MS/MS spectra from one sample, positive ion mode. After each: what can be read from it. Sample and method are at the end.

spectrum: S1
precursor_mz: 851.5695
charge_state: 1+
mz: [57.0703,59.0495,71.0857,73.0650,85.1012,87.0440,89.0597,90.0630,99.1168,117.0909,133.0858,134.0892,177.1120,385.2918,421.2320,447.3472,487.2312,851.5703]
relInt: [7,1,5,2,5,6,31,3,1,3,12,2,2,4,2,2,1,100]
Small ions: 133.0858 C6H13O3+, 117.0909 C6H13O2+, 89.0597 C4H9O2+, 87.0440 C4H7O2+, 85.1012 C6H13+, 73.0650 C4H9O+, 71.0857 C5H11+, 57.0703 C4H9+. Possible markers: 133.0858 (polyethylene glycol unit), 89.0597 (polyethylene glycol unit). Formula: undetermined. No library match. It comes off at 5.2 min.

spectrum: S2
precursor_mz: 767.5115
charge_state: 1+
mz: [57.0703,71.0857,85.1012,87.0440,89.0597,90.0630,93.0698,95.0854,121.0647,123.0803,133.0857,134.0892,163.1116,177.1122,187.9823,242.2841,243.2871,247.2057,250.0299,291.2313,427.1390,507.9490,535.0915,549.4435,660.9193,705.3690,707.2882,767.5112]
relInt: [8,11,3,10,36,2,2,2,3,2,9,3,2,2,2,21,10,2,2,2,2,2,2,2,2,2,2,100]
Small ions: 133.0857 C6H13O3+, 121.0647 C8H9O+, 95.0854 C7H11+, 93.0698 C7H9+, 89.0597 C4H9O2+, 87.0440 C4H7O2+, 85.1012 C6H13+, 71.0857 C5H11+, 57.0703 C4H9+. Possible markers: 133.0857 (polyethylene glycol unit), 89.0597 (polyethylene glycol unit). Formula: undetermined. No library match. It comes off at 5.3 min.

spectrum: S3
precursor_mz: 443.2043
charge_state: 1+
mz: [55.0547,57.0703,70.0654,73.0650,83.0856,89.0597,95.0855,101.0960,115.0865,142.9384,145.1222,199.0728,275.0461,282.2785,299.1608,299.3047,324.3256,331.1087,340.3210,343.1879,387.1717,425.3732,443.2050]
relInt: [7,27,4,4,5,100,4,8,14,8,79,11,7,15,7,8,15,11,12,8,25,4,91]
Small ions: 145.1222 C8H17O2+, 115.0865 C5H11N2O+, 101.0960 C6H13O+, 89.0597 C4H9O2+, 83.0856 C6H11+, 57.0703 C4H9+, 55.0547 C4H7+. Possible markers: 89.0597 (polyethylene glycol unit). Formula: undetermined. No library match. It comes off at 5.3 min.

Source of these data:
Acquired on: Q-Exactive
Run details: run type: blank
Dataset: Methylobacter Natural Product Discovery
